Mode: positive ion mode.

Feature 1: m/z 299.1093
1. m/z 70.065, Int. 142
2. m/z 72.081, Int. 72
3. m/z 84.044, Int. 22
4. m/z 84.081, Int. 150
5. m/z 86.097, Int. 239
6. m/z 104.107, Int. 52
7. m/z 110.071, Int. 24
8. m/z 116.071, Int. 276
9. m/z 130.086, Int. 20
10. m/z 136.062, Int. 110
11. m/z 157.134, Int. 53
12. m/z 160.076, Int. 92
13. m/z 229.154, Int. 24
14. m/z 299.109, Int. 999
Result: Low-mass fragments fit 136.062 C5H6N5+, 110.071 C5H8N3+, 104.107 C5H14NO+, 86.097 C5H12N+, 84.081 C5H10N+, 84.044 C4H6NO+, 72.081 C4H10N+, 70.065 C4H8N+. Ranked ion formulas (unconfirmed): C10H15N6O5+ (86% of fragment height). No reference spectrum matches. Observed at 1.0 min.

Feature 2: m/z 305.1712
1. m/z 74.060, Int. 105 C3H8NO+
2. m/z 84.081, Int. 43 C5H10N+
3. m/z 86.096, Int. 118 C5H12N+
4. m/z 100.076, Int. 401 C5H10NO+
5. m/z 113.071, Int. 100 C5H9N2O+ (loss of C8H16O5)
6. m/z 116.071, Int. 49 C5H10NO2+ (loss of C8H15NO4)
7. m/z 132.102, Int. 97 C6H14NO2+ (loss of C7H11NO4)
8. m/z 145.097, Int. 271 C6H13N2O2+ (loss of C7H12O4)
9. m/z 146.081, Int. 222 C6H12NO3+ (loss of C7H13NO3)
10. m/z 173.092, Int. 189 C7H13N2O3+ (loss of C6H12O3)
11. m/z 191.104, Int. 988
12. m/z 192.107, Int. 50
13. m/z 259.165, Int. 96 C12H23N2O4+ (loss of CH2O2)
14. m/z 305.172, Int. 999 C13H25N2O6+ precursor
Result: Ion formula probably C13H25N2O6+. A better scan would help confirm this. (p = 0.66). Observed at 1.0 min.

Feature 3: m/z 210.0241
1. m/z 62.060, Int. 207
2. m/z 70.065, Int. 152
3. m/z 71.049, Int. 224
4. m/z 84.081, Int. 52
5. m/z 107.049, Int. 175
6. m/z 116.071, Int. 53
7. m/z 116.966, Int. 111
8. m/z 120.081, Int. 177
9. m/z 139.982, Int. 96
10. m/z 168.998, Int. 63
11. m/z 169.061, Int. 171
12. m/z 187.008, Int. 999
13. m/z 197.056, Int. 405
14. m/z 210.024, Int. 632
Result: No confident formula. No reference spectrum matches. Observed at 1.0 min.

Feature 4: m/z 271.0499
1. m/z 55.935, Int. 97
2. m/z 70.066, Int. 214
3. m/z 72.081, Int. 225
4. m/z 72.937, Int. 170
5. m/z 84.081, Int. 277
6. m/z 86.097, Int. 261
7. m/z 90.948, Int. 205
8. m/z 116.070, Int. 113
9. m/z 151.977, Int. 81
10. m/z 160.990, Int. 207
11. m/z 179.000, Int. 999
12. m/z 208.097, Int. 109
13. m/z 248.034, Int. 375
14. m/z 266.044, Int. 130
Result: Reads as iron adduct ion (FeC10H17NO4+). (p = 0.55). Observed at 1.0 min.

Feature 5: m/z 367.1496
1. m/z 72.081, Int. 336 C4H10N+
2. m/z 86.097, Int. 676 C5H12N+
3. m/z 114.055, Int. 299 C5H8NO2+
4. m/z 120.081, Int. 675 C8H10N+
5. m/z 136.076, Int. 999 C8H10NO+
6. m/z 142.050, Int. 943 C6H8NO3+
7. m/z 144.081, Int. 320 C10H10N+
8. m/z 156.081, Int. 360 C11H10N+
9. m/z 159.113, Int. 780 C7H15N2O2+
10. m/z 188.071, Int. 404 C11H10NO2+ (loss of C6H13NO5)
11. m/z 229.097, Int. 366 C13H13N2O2+ (loss of C4H10O5)
12. m/z 230.081, Int. 666 C13H12NO3+ (loss of C4H11NO4)
13. m/z 247.108, Int. 327 C13H15N2O3+ (loss of C4H8O4)
14. m/z 249.160, Int. 494 C14H21N2O2+ (loss of C3H2O5)
Result: Ion formula probably C17H23N2O7+. (p = 0.72). Observed at 1.1 min.

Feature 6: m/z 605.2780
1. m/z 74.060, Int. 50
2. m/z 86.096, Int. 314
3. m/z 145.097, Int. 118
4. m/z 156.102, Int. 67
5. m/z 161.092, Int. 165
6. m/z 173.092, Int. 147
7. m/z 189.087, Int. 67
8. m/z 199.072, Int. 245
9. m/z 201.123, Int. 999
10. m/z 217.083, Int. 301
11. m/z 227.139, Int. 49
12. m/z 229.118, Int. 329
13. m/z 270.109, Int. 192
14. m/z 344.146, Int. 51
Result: Low-mass fragments fit 161.092 C6H13N2O3+, 156.102 C8H14NO2+, 145.097 C6H13N2O2+, 86.096 C5H12N+, 74.060 C3H8NO+. Ranked ion formulas (unconfirmed): C24H41N6O12+ (100% of fragment height). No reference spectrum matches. Observed at 1.1 min.

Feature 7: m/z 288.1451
1. m/z 60.056, Int. 30
2. m/z 70.066, Int. 65 C4H8N+
3. m/z 72.081, Int. 109 C4H10N+
4. m/z 79.054, Int. 202 C6H7+
5. m/z 84.081, Int. 86 C5H10N+
6. m/z 86.097, Int. 83 C5H12N+
7. m/z 116.071, Int. 32
8. m/z 129.102, Int. 46 C6H13N2O+ (loss of C8H5N3O)
9. m/z 130.086, Int. 160 C6H12NO2+ (loss of C8H6N4)
10. m/z 143.118, Int. 54
11. m/z 175.062, Int. 78 C8H7N4O+ (loss of C6H11NO)
12. m/z 192.088, Int. 999 C8H10N5O+ (loss of C6H8O)
13. m/z 193.091, Int. 30
14. m/z 288.146, Int. 422 C14H18N5O2+ precursor
Result: Ion formula probably C14H18N5O2+. (p = 0.62). Observed at 1.1 min.

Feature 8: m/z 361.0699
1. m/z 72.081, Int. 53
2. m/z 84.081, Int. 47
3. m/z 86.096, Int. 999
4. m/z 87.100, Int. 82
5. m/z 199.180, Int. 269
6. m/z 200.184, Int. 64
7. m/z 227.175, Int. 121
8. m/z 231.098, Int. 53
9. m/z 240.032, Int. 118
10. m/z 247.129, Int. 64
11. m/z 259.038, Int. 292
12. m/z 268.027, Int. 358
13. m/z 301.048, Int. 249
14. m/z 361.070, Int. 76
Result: Low-mass fragments fit 86.096 C5H12N+, 72.081 C4H10N+. Ranked ion formulas (unconfirmed): C13H17N2O8S+ (69% of fragment height). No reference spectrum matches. Observed at 1.1 min.

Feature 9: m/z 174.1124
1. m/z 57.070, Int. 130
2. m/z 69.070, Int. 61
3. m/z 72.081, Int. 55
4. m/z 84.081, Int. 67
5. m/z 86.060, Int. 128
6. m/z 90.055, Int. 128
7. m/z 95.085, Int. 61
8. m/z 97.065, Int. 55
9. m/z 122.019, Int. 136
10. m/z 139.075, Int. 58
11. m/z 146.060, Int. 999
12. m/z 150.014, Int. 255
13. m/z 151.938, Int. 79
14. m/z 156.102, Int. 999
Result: Ion formula probably C8H16NO3+. Observed at 1.2 min.

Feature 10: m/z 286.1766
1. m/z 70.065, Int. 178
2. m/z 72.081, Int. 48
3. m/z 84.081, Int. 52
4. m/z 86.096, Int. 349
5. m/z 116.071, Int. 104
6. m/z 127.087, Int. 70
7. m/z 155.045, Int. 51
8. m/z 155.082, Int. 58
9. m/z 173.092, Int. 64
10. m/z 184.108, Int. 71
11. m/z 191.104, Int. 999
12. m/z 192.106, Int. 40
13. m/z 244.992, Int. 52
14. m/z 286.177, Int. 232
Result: Low-mass fragments fit 173.092 C7H13N2O3+, 155.045 C6H7N2O3+, 127.087 C6H11N2O+, 116.071 C5H10NO2+, 86.096 C5H12N+, 84.081 C5H10N+, 70.065 C4H8N+. No confident formula. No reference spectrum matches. Observed at 1.2 min.

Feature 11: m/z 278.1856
1. m/z 70.065, Int. 55 C4H8N+
2. m/z 72.081, Int. 65 C4H10N+
3. m/z 84.081, Int. 57 C5H10N+ (loss of C10H14N2O2)
4. m/z 86.096, Int. 57 C5H12N+ (loss of C10H12N2O2)
5. m/z 116.070, Int. 44 C5H10NO2+ (loss of C10H14N2)
6. m/z 149.023, Int. 119
7. m/z 190.097, Int. 45 C10H12N3O+ (loss of C5H12O)
8. m/z 205.134, Int. 119 C12H17N2O+ (loss of C3H7NO)
9. m/z 231.113, Int. 41
10. m/z 233.165, Int. 41 C14H21N2O+ (loss of CH3NO)
11. m/z 235.144, Int. 57 C13H19N2O2+ (loss of C2H5N)
12. m/z 236.984, Int. 47
13. m/z 260.176, Int. 103 C15H22N3O+ (loss of H2O)
14. m/z 278.186, Int. 999 C15H24N3O2+ precursor
Result: Ion formula probably C15H24N3O2+. (p = 0.76). Observed at 1.2 min.

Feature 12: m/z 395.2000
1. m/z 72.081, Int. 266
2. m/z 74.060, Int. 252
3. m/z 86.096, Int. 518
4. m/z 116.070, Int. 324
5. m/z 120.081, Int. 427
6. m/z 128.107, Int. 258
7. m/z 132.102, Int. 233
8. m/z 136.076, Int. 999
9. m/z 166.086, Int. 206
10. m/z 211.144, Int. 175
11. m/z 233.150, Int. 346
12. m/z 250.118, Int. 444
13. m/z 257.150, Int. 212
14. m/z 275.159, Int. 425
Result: Low-mass fragments fit 136.076 C8H10NO+, 132.102 C6H14NO2+, 128.107 C7H14NO+, 120.081 C8H10N+, 116.070 C5H10NO2+, 86.096 C5H12N+, 74.060 C3H8NO+, 72.081 C4H10N+. No confident formula. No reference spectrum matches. Observed at 1.2 min.

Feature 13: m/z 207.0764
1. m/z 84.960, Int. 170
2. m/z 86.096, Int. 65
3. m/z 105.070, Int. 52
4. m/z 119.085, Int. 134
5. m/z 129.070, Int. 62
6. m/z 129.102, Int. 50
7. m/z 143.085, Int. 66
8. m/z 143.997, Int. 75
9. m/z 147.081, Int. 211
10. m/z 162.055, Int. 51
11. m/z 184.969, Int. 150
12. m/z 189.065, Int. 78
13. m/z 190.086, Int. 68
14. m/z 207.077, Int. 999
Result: Ion formula probably C10H11N2O3+. Observed at 1.2 min.

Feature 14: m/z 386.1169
1. m/z 70.065, Int. 271 C4H8N+
2. m/z 72.081, Int. 137 C4H10N+
3. m/z 84.081, Int. 162 C5H10N+
4. m/z 86.060, Int. 781 C4H8NO+
5. m/z 86.096, Int. 147 C5H12N+
6. m/z 235.087, Int. 420 C15H11N2O+ (loss of C4H9NO3S)
7. m/z 253.097, Int. 480 C15H13N2O2+ (loss of C4H7NO2S)
8. m/z 255.112, Int. 114 C15H15N2O2+ (loss of C4H5NO2S)
9. m/z 283.054, Int. 232 C15H11N2O2S+ (loss of C4H9NO2)
10. m/z 292.117, Int. 258
11. m/z 301.064, Int. 702 C15H13N2O3S+ (loss of C4H7NO)
12. m/z 320.140, Int. 252 C19H18N3O2+ (loss of H2O2S)
13. m/z 368.171, Int. 119
14. m/z 386.117, Int. 999 C19H20N3O4S+ precursor
Result: Likely formula C19H19N3O4S ([M+H]+, ion C19H20N3O4S+). (p = 0.83). Observed at 1.2 min.

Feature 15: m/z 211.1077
1. m/z 70.066, Int. 113 C4H8N+ (loss of C6H7NO3)
2. m/z 72.081, Int. 933 C4H10N+ (loss of C6H5NO3)
3. m/z 120.081, Int. 245 C8H10N+ (loss of C2H5NO3)
4. m/z 122.023, Int. 120 C6H4NO2+ (loss of C4H11NO)
5. m/z 122.096, Int. 999 C8H12N+ (loss of C2H3NO3)
6. m/z 126.066, Int. 254
7. m/z 139.123, Int. 244 C8H15N2+ (loss of C2O3)
8. m/z 142.061, Int. 115
9. m/z 150.091, Int. 337 C9H12NO+ (loss of CH3NO2)
10. m/z 152.034, Int. 370 C7H6NO3+ (loss of C3H9N)
11. m/z 154.061, Int. 656
12. m/z 167.118, Int. 300 C9H15N2O+ (loss of CO2)
13. m/z 194.081, Int. 226 C10H12NO3+ (loss of NH3)
14. m/z 211.108, Int. 504 C10H15N2O3+ precursor
Result: Likely formula C10H14N2O3 ([M+H]+, ion C10H15N2O3+). (p = 0.89). Observed at 1.3 min.
Candidates for C10H14N2O3 [M+H]+, with the chance of each: NCCCCn1c(C=O)ccc1C(=O)O (in silico) 0.12; other 0.88

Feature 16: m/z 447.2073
1. m/z 70.065, Int. 451 C4H8N+
2. m/z 72.081, Int. 526 C4H10N+
3. m/z 84.044, Int. 365 C4H6NO+
4. m/z 84.081, Int. 289 C5H10N+
5. m/z 86.097, Int. 999 C5H12N+
6. m/z 102.055, Int. 540 C4H8NO2+
7. m/z 132.101, Int. 410 C6H14NO2+
8. m/z 138.055, Int. 233 C7H8NO2+
9. m/z 141.066, Int. 334 C6H9N2O2+
10. m/z 159.077, Int. 440 C6H11N2O3+
11. m/z 187.072, Int. 545 C7H11N2O4+
12. m/z 229.155, Int. 337 C11H21N2O3+
13. m/z 243.134, Int. 643 C11H19N2O4+
14. m/z 245.077, Int. 306 C9H13N2O6+
Result: Likely formula C18H30N4O9 ([M+H]+, ion C18H31N4O9+). A better scan would help confirm this. (p = 0.88). Observed at 1.3 min.

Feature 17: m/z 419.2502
1. m/z 70.065, Int. 128 C4H8N+
2. m/z 72.081, Int. 385 C4H10N+
3. m/z 74.060, Int. 710 C3H8NO+
4. m/z 86.097, Int. 999 C5H12N+
5. m/z 116.071, Int. 82 C5H10NO2+
6. m/z 118.086, Int. 222 C5H12NO2+
7. m/z 161.092, Int. 166 C6H13N2O3+
8. m/z 173.129, Int. 315 C8H17N2O2+
9. m/z 183.113, Int. 175 C9H15N2O2+
10. m/z 189.087, Int. 242 C7H13N2O4+
11. m/z 201.123, Int. 912 C9H17N2O3+
12. m/z 219.134, Int. 654 C9H19N2O4+
13. m/z 270.144, Int. 229 C12H20N3O4+ (loss of C6H15NO3)
14. m/z 284.159, Int. 184 C13H22N3O4+ (loss of C5H13NO3)
Result: Ion formula probably C18H35N4O7+. (p = 0.65). Observed at 1.3 min.

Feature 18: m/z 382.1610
1. m/z 79.054, Int. 136 C6H7+
2. m/z 120.081, Int. 335 C8H10N+
3. m/z 126.055, Int. 199 C6H8NO2+
4. m/z 126.091, Int. 237 C7H12NO+
5. m/z 136.076, Int. 126 C8H10NO+
6. m/z 144.066, Int. 104 C6H10NO3+
7. m/z 154.050, Int. 172 C7H8NO3+
8. m/z 166.086, Int. 310 C9H12NO2+
9. m/z 171.077, Int. 179 C7H11N2O3+
10. m/z 189.087, Int. 430 C7H13N2O4+ (loss of C10H11NO3)
11. m/z 191.104, Int. 999
12. m/z 192.138, Int. 93 C12H18NO+ (loss of C5H6N2O6)
13. m/z 217.082, Int. 336 C8H13N2O5+ (loss of C9H11NO2)
14. m/z 237.123, Int. 325 C12H17N2O3+ (loss of C5H7NO4)
Result: Likely formula C17H23N3O7 ([M+H]+, ion C17H24N3O7+). (p = 0.95). Observed at 1.3 min.
Candidates for C17H23N3O7 [M+H]+, with the chance of each: Ser-Glu-Phe, NC(CO)C(=O)NC(CCC(=O)O)C(=O)NC(Cc1ccccc1)C(=O)O 0.48; other 0.52

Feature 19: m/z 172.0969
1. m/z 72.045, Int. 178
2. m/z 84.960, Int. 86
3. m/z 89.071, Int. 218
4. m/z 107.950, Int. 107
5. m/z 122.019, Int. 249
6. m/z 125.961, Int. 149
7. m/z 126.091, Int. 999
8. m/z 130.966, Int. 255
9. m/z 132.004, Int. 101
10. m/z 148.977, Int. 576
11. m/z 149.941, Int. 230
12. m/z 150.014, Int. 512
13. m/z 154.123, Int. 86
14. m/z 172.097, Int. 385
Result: Likely formula C8H13NO3 ([M+H]+, ion C8H14NO3+). Much of the strong signal is not assigned to this ion. Observed at 1.4 min.

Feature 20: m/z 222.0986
1. m/z 58.066, Int. 212 C3H8N+ (loss of C6H4N4O2)
2. m/z 69.070, Int. 73 C5H9+ (loss of C4H3N5O2)
3. m/z 72.081, Int. 54
4. m/z 84.081, Int. 58 C5H10N+ (loss of C4H2N4O2)
5. m/z 86.096, Int. 70
6. m/z 91.054, Int. 56
7. m/z 119.049, Int. 223
8. m/z 135.044, Int. 64
9. m/z 163.039, Int. 100
10. m/z 165.065, Int. 999 C6H7N5O+•
11. m/z 166.073, Int. 131 C6H8N5O+ (loss of C3H4O)
12. m/z 178.123, Int. 190
13. m/z 194.056, Int. 123
14. m/z 222.098, Int. 343 C9H12N5O2+ precursor
Result: Ion formula probably C9H12N5O2+. Likely class: Pteridines and derivatives. (p = 0.69). Observed at 1.4 min.

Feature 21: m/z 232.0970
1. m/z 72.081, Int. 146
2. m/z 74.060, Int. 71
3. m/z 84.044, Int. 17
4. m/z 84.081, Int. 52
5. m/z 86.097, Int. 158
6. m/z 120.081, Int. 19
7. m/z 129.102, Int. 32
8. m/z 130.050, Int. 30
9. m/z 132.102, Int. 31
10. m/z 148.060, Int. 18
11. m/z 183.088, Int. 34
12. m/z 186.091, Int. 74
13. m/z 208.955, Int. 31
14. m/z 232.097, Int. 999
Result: Ion formula probably C13H14NO3+. Observed at 1.4 min.

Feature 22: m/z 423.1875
1. m/z 70.066, Int. 158 C4H8N+
2. m/z 83.060, Int. 213 C4H7N2+
3. m/z 84.045, Int. 588 C4H6NO+
4. m/z 86.097, Int. 150 C5H12N+
5. m/z 120.081, Int. 999 C8H10N+
6. m/z 129.066, Int. 271 C5H9N2O2+
7. m/z 136.076, Int. 136 C8H10NO+
8. m/z 166.086, Int. 982 C9H12NO2+
9. m/z 195.077, Int. 167 C9H11N2O3+
10. m/z 212.103, Int. 460 C9H14N3O3+
11. m/z 213.088, Int. 122
12. m/z 240.098, Int. 306 C10H14N3O4+ (loss of C9H13NO3)
13. m/z 258.108, Int. 132 C10H16N3O5+ (loss of C9H11NO2)
14. m/z 405.176, Int. 228 C19H25N4O6+ (loss of H2O)
Result: Likely formula C19H26N4O7 ([M+H]+, ion C19H27N4O7+). (p = 0.99). Observed at 1.4 min.
Candidates for C19H26N4O7 [M+H]+, with the chance of each: Gln-Glu-Phe, NC(=O)CCC(N)C(=O)NC(CCC(=O)O)C(=O)NC(Cc1ccccc1)C(=O)O 0.27; Glu-Gln-Phe, NC(=O)CCC(NC(=O)C(N)CCC(=O)O)C(=O)NC(Cc1ccccc1)C(=O)O 0.10; other 0.63

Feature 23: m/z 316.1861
1. m/z 60.045, Int. 45 C2H6NO+
2. m/z 70.065, Int. 252 C4H8N+
3. m/z 72.081, Int. 52 C4H10N+
4. m/z 84.081, Int. 65 C5H10N+
5. m/z 86.097, Int. 309 C5H12N+
6. m/z 87.055, Int. 55 C3H7N2O+
7. m/z 116.071, Int. 999 C5H10NO2+
8. m/z 117.074, Int. 38
9. m/z 128.107, Int. 34
10. m/z 129.102, Int. 45 C6H13N2O+ (loss of C8H13NO4)
11. m/z 149.060, Int. 46 C9H9O2+ (loss of C5H17N3O3)
12. m/z 173.129, Int. 550 C8H17N2O2+ (loss of C6H9NO3)
13. m/z 201.123, Int. 106 C9H17N2O3+ (loss of C5H9NO2)
14. m/z 216.123, Int. 56 C10H18NO4+ (loss of C4H8N2O)
Result: Likely formula C14H25N3O5 ([M+H]+, ion C14H26N3O5+). Likely class: Carboxylic acids and derivatives. (p = 0.98). Observed at 1.4 min.
Candidates for C14H25N3O5 [M+H]+, with the chance of each: Ser-Ile-Pro, CCC(C)C(NC(=O)C(N)CO)C(=O)N1CCCC1C(=O)O 0.22; Ser-Leu-Pro, CC(C)CC(NC(=O)C(N)CO)C(=O)N1CCCC1C(=O)O 0.17; other 0.61

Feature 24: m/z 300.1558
1. m/z 69.070, Int. 66 C5H9+
2. m/z 70.065, Int. 239 C4H8N+
3. m/z 72.081, Int. 74 C4H10N+
4. m/z 76.040, Int. 87 C2H6NO2+
5. m/z 81.034, Int. 54 C5H5O+
6. m/z 84.045, Int. 236 C4H6NO+
7. m/z 84.081, Int. 83 C5H10N+
8. m/z 86.097, Int. 743 C5H12N+
9. m/z 116.071, Int. 286 C5H10NO2+ (loss of C8H12N2O3)
10. m/z 129.066, Int. 276 C5H9N2O2+ (loss of C8H13NO3)
11. m/z 157.134, Int. 140 C8H17N2O+ (loss of C5H5NO4)
12. m/z 197.128, Int. 999 C10H17N2O2+ (loss of C3H5NO3)
13. m/z 198.131, Int. 52
14. m/z 225.123, Int. 135 C11H17N2O3+ (loss of C2H5NO2)
Result: Likely formula C13H21N3O5 ([M+H]+, ion C13H22N3O5+). (p = 0.79). Observed at 1.4 min.

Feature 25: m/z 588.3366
1. m/z 84.044, Int. 58 C4H6NO+
2. m/z 84.081, Int. 48 C5H10N+
3. m/z 86.097, Int. 999 C5H12N+
4. m/z 130.050, Int. 196 C5H8NO3+
5. m/z 147.076, Int. 578 C5H11N2O3+
6. m/z 198.087, Int. 98 C8H12N3O3+
7. m/z 199.181, Int. 512 C11H23N2O+
8. m/z 218.113, Int. 270 C8H16N3O4+
9. m/z 227.175, Int. 201 C12H23N2O2+
10. m/z 240.135, Int. 76 C11H18N3O3+
11. m/z 329.182, Int. 86
12. m/z 362.169, Int. 157 C15H26N2O8+•
13. m/z 424.252, Int. 56
14. m/z 588.336, Int. 66 C25H46N7O9+ precursor
Result: Likely formula C25H45N7O9 ([M+H]+, ion C25H46N7O9+). Likely class: Polypeptides. (p = 0.89). Observed at 1.4 min.

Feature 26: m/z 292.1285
1. m/z 60.045, Int. 179 C2H6NO+
2. m/z 72.081, Int. 69 C4H10N+
3. m/z 86.097, Int. 70 C5H12N+
4. m/z 115.050, Int. 100 C4H7N2O2+ (loss of C10H11NO2)
5. m/z 130.065, Int. 74 C9H8N+ (loss of C5H10N2O4)
6. m/z 132.081, Int. 104 C9H10N+ (loss of C5H8N2O4)
7. m/z 146.060, Int. 127 C9H8NO+ (loss of C5H10N2O3)
8. m/z 159.092, Int. 79 C10H11N2+ (loss of C4H7NO4)
9. m/z 188.071, Int. 999 C11H10NO2+ (loss of C3H8N2O2)
10. m/z 189.074, Int. 63
11. m/z 205.097, Int. 468 C11H13N2O2+ (loss of C3H5NO2)
12. m/z 246.077, Int. 63 C13H12NO4+ (loss of CH6N2)
13. m/z 246.124, Int. 88 C13H16N3O2+ (loss of CH2O2)
14. m/z 292.127, Int. 157 C14H18N3O4+ precursor
Result: Likely NC(CO)C(=O)NC(Cc1c[nH]c2ccccc12)C(=O)O or a close isomer (C14H17N3O4, [M+H]+). (p = 0.73). Observed at 1.4 min.
Candidates for C14H17N3O4 [M+H]+, with the chance of each: NC(CO)C(=O)NC(Cc1c[nH]c2ccccc12)C(=O)O 0.73; other 0.27

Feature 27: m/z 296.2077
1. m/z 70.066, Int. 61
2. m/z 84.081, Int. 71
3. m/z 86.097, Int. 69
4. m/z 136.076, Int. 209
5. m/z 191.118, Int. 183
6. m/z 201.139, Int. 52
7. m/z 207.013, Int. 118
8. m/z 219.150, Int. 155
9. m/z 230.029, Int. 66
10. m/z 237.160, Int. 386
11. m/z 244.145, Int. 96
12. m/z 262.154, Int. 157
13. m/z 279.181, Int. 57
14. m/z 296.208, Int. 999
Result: Losses from the precursor: NH3 to 279.181. Low-mass fragments fit 86.097 C5H12N+, 84.081 C5H10N+, 70.066 C4H8N+. No confident formula. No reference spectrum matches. Observed at 1.4 min.

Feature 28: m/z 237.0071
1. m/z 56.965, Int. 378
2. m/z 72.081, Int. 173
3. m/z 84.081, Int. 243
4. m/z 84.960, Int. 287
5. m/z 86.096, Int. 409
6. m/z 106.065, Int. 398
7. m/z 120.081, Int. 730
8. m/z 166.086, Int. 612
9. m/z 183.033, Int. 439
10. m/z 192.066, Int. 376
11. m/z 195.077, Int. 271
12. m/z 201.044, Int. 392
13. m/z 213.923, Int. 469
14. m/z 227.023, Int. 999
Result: Reads as calcium adduct ion (CaC9H9O5+). (p = 0.50). Observed at 1.4 min.

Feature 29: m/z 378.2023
1. m/z 70.065, Int. 370 C4H8N+
2. m/z 72.081, Int. 418 C4H10N+
3. m/z 84.081, Int. 73 C5H10N+
4. m/z 86.096, Int. 94 C5H12N+
5. m/z 116.071, Int. 999 C5H10NO2+
6. m/z 117.074, Int. 39
7. m/z 120.081, Int. 263 C8H10N+
8. m/z 136.076, Int. 918 C8H10NO+
9. m/z 169.134, Int. 80 C9H17N2O+
10. m/z 196.060, Int. 79 C9H10NO4+ (loss of C10H18N2O)
11. m/z 217.098, Int. 74 C12H13N2O2+ (loss of C7H15NO3)
12. m/z 235.144, Int. 504 C13H19N2O2+ (loss of C6H9NO3)
13. m/z 262.120, Int. 43
14. m/z 263.139, Int. 123 C14H19N2O3+ (loss of C5H9NO2)
Result: [M+H]+ of C19H27N3O5; a weak lead is Tyr-Val-Pro, CC(C)C(NC(=O)C(N)Cc1ccc(O)cc1)C(=O)N1CCCC1C(=O)O or something close to it. (p = 0.52). Observed at 1.4 min.
Candidates for C19H27N3O5 [M+H]+, with the chance of each: Val-Tyr-Pro, CC(C)C(N)C(=O)NC(Cc1ccc(O)cc1)C(=O)N1CCCC1C(=O)O 0.27; Tyr-Val-Pro, CC(C)C(NC(=O)C(N)Cc1ccc(O)cc1)C(=O)N1CCCC1C(=O)O 0.20; other 0.53

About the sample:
Species: Homo sapiens
Acquired on: Q Exactive
Material: stool
Treatment: stored in buffer
Method: C18 RP UHPLC positive, Q Exactive
Title: Neurogerm Core buffer-stored samples.
Accession: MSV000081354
